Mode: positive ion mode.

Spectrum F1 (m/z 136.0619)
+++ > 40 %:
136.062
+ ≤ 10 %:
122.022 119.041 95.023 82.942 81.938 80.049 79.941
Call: Ion formula C5H6N5+; adduct and structure open. This scan alone may not settle the call. RT = 29 s

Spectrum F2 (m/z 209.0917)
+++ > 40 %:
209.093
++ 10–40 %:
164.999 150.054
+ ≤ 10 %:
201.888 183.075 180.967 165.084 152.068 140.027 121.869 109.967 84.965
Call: Ion formula C10H13N2O3+; adduct and structure open. This scan alone may not settle the call. RT = 30 s

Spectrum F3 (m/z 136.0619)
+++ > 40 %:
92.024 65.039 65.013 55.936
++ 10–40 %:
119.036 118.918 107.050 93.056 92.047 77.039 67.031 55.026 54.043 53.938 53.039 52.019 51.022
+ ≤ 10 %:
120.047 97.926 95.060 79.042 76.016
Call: Ion formula C5H6N5+; adduct and structure open. RT = 29 s

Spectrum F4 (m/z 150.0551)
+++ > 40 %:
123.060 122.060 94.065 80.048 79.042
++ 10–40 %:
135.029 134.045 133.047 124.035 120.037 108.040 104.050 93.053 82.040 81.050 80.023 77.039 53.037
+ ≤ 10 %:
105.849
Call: Likely formula C8H7NO2 ([M+H]+, ion C8H8NO2+). RT = 28 s.
Fragment ions: m/z 53.037 C4H5+ loss of C4H3NO2; m/z 77.039 C6H5+ loss of C2H3NO2; m/z 80.048 C5H6N+ loss of C3H2O2; m/z 94.065 C6H8N+ loss of C2O2; m/z 104.050 C7H6N+ loss of CH2O2; m/z 122.060 C7H8NO+ loss of CO
Candidates for C8H7NO2 [M+H]+, with the chance of each: 2H-1,4-Benzoxazin-3(4H)-one, O=C1COc2ccccc2N1 (0.28); O=C1CCc2[nH]ccc2C1=O (in silico) (0.03); none of these (0.69)

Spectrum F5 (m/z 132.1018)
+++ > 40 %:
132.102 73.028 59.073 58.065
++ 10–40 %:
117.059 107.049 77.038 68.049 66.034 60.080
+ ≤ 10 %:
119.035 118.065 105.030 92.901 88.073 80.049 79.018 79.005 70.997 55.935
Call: Likely formula C6H13NO2 ([M+H]+, ion C6H14NO2+). RT = 34 s.
Fragment ions: m/z 58.065 C3H8N+ loss of C3H6O2; m/z 60.080 C3H10N+ loss of C3H4O2; m/z 66.034 C4H4N+ loss of C2H10O2; m/z 68.049 C4H6N+ loss of C2H8O2; m/z 73.028 C3H5O2+ loss of C3H9N; m/z 80.049 C5H6N+ loss of CH8O2; m/z 132.102 C6H14NO2+ (precursor)
Candidates for C6H13NO2 [M+H]+, with the chance of each: Beta-alanine betaine, C[N+](C)(C)CCC(=O)[O-] (0.54); none of these (0.46)

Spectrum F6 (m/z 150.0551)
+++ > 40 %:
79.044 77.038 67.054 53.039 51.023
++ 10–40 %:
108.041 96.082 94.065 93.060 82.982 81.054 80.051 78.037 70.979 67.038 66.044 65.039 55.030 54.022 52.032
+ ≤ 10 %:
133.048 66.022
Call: Ion formula C8H8NO2+; adduct and structure open. This scan alone may not settle the call. RT = 31 s.
Fragment ions: m/z 51.023 C4H3+ loss of C4H5NO2; m/z 53.039 C4H5+ loss of C4H3NO2; m/z 65.039 C5H5+ loss of C3H3NO2; m/z 67.054 C5H7+ loss of C3HNO2; m/z 77.038 C6H5+ loss of C2H3NO2; m/z 80.051 C5H6N+ loss of C3H2O2; m/z 94.065 C6H8N+ loss of C2O2

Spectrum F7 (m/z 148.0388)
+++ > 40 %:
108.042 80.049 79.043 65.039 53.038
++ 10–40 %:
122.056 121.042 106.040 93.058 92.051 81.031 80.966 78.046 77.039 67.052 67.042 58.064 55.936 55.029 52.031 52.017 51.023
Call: Likely formula C8H5NO2 ([M+H]+, ion C8H6NO2+). RT = 33 s

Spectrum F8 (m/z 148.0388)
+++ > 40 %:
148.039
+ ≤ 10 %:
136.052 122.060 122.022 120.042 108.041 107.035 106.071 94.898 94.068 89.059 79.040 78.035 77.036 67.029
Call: Likely formula C8H5NO2 ([M+H]+, ion C8H6NO2+). RT = 33 s

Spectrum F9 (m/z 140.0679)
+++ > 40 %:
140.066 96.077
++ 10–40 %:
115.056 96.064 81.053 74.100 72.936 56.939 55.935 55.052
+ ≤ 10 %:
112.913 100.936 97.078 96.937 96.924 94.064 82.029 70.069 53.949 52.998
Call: Best ion formula, uncertain: C5H11NNaO2+. This scan alone may not settle the call. Much of the strong signal is not assigned to this ion. RT = 37 s

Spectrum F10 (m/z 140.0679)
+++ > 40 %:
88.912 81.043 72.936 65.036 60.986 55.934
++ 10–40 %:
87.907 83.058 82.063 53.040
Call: Best ion formula, uncertain: C5H11NNaO2+. This scan alone may not settle the call. Much of the strong signal is not assigned to this ion. RT = 43 s

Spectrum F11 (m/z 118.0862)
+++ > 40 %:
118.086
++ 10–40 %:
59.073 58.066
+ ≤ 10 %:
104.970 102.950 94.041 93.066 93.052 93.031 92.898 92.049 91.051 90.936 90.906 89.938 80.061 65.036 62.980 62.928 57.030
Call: Ion formula C5H12NO2+; adduct and structure open. RT = 48 s

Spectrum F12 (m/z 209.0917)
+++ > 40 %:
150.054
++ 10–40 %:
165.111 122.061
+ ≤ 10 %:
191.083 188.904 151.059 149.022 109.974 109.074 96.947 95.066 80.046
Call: Ion formula C10H13N2O3+; adduct and structure open. This scan alone may not settle the call. RT = 30 s.
Fragment ions: m/z 109.074 C6H9N2+; m/z 122.061 C7H8NO+ loss of C3H5NO2; m/z 149.022 C8H5O3+ loss of C2H8N2; m/z 150.054 C8H8NO2+ loss of C2H5NO

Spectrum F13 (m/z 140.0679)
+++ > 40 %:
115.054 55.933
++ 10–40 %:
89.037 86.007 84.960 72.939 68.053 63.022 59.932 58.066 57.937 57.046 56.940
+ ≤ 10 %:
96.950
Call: Best ion formula, uncertain: C5H11NNaO2+. This scan alone may not settle the call. Much of the strong signal is not assigned to this ion. RT = 37 s

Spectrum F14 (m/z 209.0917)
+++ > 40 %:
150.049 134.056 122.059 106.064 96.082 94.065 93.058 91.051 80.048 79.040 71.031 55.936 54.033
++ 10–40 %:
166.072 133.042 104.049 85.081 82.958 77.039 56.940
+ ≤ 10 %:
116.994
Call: Likely formula C10H12N2O3 ([M+H]+, ion C10H13N2O3+). RT = 30 s.
Fragment ions: m/z 54.033 C3H4N+; m/z 77.039 C6H5+; m/z 79.040 C2H7O3+; m/z 80.048 C5H6N+; m/z 91.051 C2H7N2O2+; m/z 94.065 C6H8N+; m/z 96.082 C6H10N+; m/z 104.049 C7H6N+; m/z 106.064 C7H8N+; m/z 122.059 C7H8NO+ loss of C3H5NO2

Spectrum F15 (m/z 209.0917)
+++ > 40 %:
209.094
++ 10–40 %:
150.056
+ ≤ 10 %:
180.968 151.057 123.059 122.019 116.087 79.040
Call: Ion formula C10H13N2O3+; adduct and structure open. This scan alone may not settle the call. RT = 28 s

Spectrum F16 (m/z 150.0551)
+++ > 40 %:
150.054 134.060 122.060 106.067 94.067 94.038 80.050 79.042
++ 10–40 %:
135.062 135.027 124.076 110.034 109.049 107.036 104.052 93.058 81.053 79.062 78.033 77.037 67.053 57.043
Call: Ion formula C8H8NO2+; adduct and structure open. RT = 31 s

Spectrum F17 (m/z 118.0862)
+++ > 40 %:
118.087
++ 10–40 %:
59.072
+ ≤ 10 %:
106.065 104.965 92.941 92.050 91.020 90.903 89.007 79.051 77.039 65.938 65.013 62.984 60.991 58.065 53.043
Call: Mass differences fit C2H4O2 to 58.065. Low-mass fragments fit 58.065 C3H8N+. No confident formula. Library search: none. RT = 46 s

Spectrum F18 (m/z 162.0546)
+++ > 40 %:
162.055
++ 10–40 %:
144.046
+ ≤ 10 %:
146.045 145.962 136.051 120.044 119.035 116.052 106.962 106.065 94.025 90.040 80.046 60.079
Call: Best ion formula, uncertain: C9H8NO2+. RT = 32 s

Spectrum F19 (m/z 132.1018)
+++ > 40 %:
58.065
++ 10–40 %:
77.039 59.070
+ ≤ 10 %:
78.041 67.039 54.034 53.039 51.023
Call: Ion formula C6H14NO2+; adduct and structure open. This scan alone may not settle the call. RT = 44 s.
Fragment ions: m/z 51.023 C4H3+ loss of C2H11NO2; m/z 53.039 C4H5+ loss of C2H9NO2; m/z 54.034 C3H4N+ loss of C3H10O2; m/z 58.065 C3H8N+ loss of C3H6O2

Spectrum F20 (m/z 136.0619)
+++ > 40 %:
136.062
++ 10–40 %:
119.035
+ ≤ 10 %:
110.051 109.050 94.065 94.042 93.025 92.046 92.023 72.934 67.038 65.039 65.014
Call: Mass differences fit NH3 to 119.035, HCN to 109.050. Low-mass fragments fit 65.039 C5H5+. No confident formula. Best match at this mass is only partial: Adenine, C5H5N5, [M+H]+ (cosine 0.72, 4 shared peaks). RT = 28 s

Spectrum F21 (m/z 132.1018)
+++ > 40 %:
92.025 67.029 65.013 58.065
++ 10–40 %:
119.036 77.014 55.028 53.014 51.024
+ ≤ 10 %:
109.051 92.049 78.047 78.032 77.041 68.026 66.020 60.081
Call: Ion formula C6H14NO2+; adduct and structure open. Much of the strong signal is not assigned to this ion. RT = 27 s

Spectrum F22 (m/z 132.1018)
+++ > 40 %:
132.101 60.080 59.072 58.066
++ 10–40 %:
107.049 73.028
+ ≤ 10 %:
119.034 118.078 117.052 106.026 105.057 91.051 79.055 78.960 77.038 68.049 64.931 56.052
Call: Likely formula C6H13NO2 ([M+H]+, ion C6H14NO2+). RT = 42 s.
Fragment ions: m/z 58.066 C3H8N+ loss of C3H6O2; m/z 60.080 C3H10N+ loss of C3H4O2; m/z 68.049 C4H6N+ loss of C2H8O2; m/z 73.028 C3H5O2+ loss of C3H9N; m/z 79.055 C6H7+ loss of 2 H2O + NH3; m/z 132.101 C6H14NO2+ (precursor)
Candidates for C6H13NO2 [M+H]+, with the chance of each: Beta-alanine betaine, C[N+](C)(C)CCC(=O)[O-] (0.54); none of these (0.46)

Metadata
Organism: Antarctic bacteria
Mass spectrometer: Agilent QTOF
Treatment: untreated control
Medium: ISP4
Title: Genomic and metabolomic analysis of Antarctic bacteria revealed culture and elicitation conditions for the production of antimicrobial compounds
Tags: Metabolome, Antarctic, Bacteria
